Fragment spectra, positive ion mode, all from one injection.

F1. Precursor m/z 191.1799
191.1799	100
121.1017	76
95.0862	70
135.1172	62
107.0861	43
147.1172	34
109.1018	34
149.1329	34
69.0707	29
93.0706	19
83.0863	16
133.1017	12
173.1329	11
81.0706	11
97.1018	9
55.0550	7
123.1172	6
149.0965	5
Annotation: Low-mass fragments fit 149.1329 C11H17+, 147.1172 C11H15+, 109.1018 C8H13+, 107.0861 C8H11+, 95.0862 C7H11+. Eluted at 7.1 min.

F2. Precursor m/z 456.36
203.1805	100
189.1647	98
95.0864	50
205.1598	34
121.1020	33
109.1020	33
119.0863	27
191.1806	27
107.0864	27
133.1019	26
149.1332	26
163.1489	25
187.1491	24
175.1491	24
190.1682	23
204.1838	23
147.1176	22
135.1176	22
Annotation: Low-mass fragments fit 149.1332 C11H17+, 133.1019 C10H13+, 119.0863 C9H11+, 109.1020 C8H13+, 107.0864 C8H11+. Eluted at 7.1 min.

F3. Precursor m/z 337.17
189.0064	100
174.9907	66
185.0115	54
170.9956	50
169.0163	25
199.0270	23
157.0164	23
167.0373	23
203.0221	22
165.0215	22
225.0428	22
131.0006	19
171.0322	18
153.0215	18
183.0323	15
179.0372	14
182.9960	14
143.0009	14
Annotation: Likely nickel adduct ion: NiC15H35O2S+. Eluted at 7.3 min.

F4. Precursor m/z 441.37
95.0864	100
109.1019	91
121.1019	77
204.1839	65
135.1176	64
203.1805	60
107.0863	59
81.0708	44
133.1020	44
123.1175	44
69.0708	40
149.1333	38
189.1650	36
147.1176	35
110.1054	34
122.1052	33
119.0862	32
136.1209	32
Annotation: Low-mass fragments fit 133.1020 C10H13+, 123.1175 C9H15+, 109.1019 C8H13+, 107.0863 C8H11+, 95.0864 C7H11+. Eluted at 7.1 min.

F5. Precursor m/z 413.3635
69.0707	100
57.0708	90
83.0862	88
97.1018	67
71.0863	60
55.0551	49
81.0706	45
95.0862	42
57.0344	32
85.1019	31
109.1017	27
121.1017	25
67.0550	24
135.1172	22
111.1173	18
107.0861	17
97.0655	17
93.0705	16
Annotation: Low-mass fragments fit 97.1018 C7H13+, 83.0862 C6H11+, 81.0706 C6H9+, 71.0863 C5H11+, 69.0707 C5H9+. Eluted at 7.3 min.

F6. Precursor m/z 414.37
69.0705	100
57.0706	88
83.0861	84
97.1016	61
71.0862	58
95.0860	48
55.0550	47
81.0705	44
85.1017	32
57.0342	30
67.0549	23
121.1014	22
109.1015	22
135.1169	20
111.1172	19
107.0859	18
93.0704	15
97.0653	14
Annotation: Low-mass fragments fit 97.1016 C7H13+, 83.0861 C6H11+, 71.0862 C5H11+, 69.0705 C5H9+, 57.0706 C4H9+. Eluted at 7.3 min.

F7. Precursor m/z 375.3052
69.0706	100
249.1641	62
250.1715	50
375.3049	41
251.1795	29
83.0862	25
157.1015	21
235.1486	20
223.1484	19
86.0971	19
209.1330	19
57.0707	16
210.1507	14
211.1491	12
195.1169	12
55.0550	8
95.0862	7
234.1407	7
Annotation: Low-mass fragments fit 157.1015 C12H13+, 95.0862 C7H11+, 86.0971 C5H12N+, 83.0862 C6H11+, 69.0706 C5H9+. Commonly read as 86.0971 (leucine or isoleucine immonium), though other structures fit. Eluted at 7.2 min.

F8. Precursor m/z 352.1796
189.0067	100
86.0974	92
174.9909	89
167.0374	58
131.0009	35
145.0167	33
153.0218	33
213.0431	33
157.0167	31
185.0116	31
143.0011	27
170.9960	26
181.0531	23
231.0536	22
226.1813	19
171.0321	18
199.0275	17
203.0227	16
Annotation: Reads as metal adduct ion. Eluted at 7.2 min.

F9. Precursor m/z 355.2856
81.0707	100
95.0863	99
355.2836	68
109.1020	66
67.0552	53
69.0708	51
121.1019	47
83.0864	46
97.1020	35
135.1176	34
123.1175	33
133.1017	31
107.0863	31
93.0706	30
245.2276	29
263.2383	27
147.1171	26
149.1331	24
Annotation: Low-mass fragments fit 133.1017 C10H13+, 123.1175 C9H15+, 109.1020 C8H13+, 97.1020 C7H13+, 95.0863 C7H11+. Eluted at 7.0 min.

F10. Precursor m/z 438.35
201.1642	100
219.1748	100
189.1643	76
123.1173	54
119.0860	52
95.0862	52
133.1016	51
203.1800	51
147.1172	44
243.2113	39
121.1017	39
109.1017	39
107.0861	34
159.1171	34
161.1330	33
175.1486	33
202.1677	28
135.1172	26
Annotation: Low-mass fragments fit 147.1172 C11H15+, 133.1016 C10H13+, 123.1173 C9H15+, 119.0860 C9H11+, 95.0862 C7H11+. Eluted at 7.3 min.

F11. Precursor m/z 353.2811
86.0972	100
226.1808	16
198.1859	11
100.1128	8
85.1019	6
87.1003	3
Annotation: Low-mass fragments fit 100.1128 C6H14N+, 86.0972 C5H12N+, 85.1019 C6H13+. Commonly read as 86.0972 (leucine or isoleucine immonium), though other structures fit. Eluted at 7.2 min.

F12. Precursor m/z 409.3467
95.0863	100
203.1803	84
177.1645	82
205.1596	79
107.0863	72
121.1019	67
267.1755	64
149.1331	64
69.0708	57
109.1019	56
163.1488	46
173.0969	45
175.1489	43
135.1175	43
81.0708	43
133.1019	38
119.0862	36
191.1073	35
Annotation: Low-mass fragments fit 163.1488 C12H19+, 149.1331 C11H17+, 109.1019 C8H13+, 107.0863 C8H11+, 95.0863 C7H11+. Eluted at 7.1 min.

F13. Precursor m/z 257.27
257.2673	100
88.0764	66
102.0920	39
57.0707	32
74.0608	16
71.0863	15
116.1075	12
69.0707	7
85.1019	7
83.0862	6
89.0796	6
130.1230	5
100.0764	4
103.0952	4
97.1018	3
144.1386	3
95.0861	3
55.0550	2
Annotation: No confident match or formula. Eluted at 7.1 min.

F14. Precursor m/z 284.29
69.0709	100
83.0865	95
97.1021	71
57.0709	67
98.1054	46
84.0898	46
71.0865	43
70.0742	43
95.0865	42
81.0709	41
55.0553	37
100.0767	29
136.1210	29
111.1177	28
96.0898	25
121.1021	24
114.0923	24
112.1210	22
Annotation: Unassigned. Eluted at 7.3 min.

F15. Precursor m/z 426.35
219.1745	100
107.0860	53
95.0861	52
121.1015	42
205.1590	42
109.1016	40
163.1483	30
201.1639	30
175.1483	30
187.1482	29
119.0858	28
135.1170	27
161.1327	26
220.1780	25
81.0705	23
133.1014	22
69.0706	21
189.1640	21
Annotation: Low-mass fragments fit 163.1483 C12H19+, 119.0858 C9H11+, 109.1016 C8H13+, 107.0860 C8H11+, 95.0861 C7H11+. Eluted at 7.1 min.

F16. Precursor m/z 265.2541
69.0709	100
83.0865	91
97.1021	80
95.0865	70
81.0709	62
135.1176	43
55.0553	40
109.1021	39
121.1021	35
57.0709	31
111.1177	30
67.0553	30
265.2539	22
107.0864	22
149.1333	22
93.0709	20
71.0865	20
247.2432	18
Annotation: Low-mass fragments fit 149.1333 C11H17+, 111.1177 C8H15+, 109.1021 C8H13+, 107.0864 C8H11+. Eluted at 7.3 min.

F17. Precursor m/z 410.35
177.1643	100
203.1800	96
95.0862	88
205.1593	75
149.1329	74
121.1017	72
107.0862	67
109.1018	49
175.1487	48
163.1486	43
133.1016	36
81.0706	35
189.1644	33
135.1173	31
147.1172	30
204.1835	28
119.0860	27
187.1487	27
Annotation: Ion formula C29H45O+; adduct and structure open. What was isolated is the M+1 isotope of that ion. Eluted at 7.2 min.

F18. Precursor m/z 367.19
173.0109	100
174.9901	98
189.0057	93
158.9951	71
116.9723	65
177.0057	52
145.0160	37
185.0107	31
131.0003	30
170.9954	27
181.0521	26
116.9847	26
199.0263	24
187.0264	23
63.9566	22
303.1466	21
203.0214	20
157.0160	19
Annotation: No annotation. Eluted at 7.1 min.

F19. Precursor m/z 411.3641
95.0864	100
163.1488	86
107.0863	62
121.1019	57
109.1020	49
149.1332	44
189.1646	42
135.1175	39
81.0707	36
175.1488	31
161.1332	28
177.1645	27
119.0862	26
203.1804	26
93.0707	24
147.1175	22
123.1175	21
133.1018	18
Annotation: Low-mass fragments fit 163.1488 C12H19+, 149.1332 C11H17+, 109.1020 C8H13+, 107.0863 C8H11+, 95.0864 C7H11+. Eluted at 7.0 min.

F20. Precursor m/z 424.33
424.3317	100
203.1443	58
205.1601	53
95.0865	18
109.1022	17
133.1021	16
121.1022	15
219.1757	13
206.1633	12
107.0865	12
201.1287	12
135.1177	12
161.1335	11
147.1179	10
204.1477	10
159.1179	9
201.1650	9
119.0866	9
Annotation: Ion formula probably C29H43O2+. What was isolated is the M+1 isotope of that ion. Eluted at 7.2 min.

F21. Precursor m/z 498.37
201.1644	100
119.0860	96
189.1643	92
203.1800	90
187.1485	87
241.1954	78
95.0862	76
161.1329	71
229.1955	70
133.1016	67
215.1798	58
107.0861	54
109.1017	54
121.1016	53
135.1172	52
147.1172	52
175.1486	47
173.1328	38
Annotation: Low-mass fragments fit 161.1329 C12H17+, 133.1016 C10H13+, 119.0860 C9H11+, 107.0861 C8H11+, 95.0862 C7H11+. Eluted at 7.3 min.

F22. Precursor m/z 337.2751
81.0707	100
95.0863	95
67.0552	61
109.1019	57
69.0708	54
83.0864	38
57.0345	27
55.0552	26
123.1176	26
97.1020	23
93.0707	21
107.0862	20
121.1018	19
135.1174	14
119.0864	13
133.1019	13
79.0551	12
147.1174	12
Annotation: Low-mass fragments fit 123.1176 C9H15+, 109.1019 C8H13+, 97.1020 C7H13+, 95.0863 C7H11+, 93.0707 C7H9+. Eluted at 7.0 min.

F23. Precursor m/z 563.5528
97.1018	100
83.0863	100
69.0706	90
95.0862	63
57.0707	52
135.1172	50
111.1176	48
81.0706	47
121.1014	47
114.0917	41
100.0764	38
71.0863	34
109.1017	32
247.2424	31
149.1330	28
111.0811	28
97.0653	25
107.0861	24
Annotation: Low-mass fragments fit 111.1176 C8H15+, 97.1018 C7H13+, 95.0862 C7H11+, 83.0863 C6H11+, 69.0706 C5H9+. Eluted at 7.3 min.

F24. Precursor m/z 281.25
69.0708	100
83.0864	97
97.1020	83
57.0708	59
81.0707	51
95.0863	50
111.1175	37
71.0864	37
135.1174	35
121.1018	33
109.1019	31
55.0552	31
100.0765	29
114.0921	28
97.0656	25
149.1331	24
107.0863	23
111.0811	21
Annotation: Low-mass fragments fit 111.1175 C8H15+, 109.1019 C8H13+, 97.1020 C7H13+, 97.0656 C6H9O+, 95.0863 C7H11+. Eluted at 7.3 min.

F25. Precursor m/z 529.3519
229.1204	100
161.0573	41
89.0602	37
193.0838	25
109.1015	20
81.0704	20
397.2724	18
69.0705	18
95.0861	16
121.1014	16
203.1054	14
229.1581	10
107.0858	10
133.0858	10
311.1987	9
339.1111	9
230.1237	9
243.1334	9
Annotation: Low-mass fragments fit 109.1015 C8H13+, 95.0861 C7H11+, 89.0602 C4H9O2+, 81.0704 C6H9+, 69.0705 C5H9+. Commonly read as 89.0602 (polyethylene glycol unit), though other structures fit. Eluted at 7.1 min.

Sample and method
Species: Euphorbiaceae
Mass spectrometer: Q-Exactive Plus
Preparation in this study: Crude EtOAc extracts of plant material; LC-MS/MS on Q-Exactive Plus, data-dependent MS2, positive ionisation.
Setting: New Caledonia
Material: plant crude extract
Method: Q-Exactive Plus, ddMS2, positive mode
Extract: ethyl acetate
Study: New Caledonian Euphorbiaceae part2
MassIVE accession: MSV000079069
